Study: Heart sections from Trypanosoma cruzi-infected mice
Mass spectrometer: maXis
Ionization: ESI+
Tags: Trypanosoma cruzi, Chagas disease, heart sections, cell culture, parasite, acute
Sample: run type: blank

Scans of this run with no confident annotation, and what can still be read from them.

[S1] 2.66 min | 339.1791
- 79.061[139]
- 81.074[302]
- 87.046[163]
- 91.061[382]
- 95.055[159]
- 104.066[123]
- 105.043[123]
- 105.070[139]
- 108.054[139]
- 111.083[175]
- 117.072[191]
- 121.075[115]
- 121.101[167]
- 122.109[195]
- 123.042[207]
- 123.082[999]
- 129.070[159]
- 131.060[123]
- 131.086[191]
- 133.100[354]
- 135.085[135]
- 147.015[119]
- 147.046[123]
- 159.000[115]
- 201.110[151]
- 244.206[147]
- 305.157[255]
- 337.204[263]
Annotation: Small ions: 131.086 C10H11+, 129.070 C10H9+, 105.070 C8H9+.

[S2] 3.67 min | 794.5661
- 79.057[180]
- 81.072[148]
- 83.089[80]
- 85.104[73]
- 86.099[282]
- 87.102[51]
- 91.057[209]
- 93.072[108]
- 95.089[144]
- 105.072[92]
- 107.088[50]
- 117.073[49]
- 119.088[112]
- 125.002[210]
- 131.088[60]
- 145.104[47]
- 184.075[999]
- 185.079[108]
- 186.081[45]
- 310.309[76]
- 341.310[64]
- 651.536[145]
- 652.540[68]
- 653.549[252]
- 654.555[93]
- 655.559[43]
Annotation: Best ion formula, uncertain: C45H81NO8P+. A better scan would help confirm this.

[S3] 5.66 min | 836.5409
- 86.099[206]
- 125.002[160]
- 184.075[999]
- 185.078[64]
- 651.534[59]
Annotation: Likely the lipid PS 40:6 (C46H78NO10P, [M+H]+). A better scan would help confirm this.
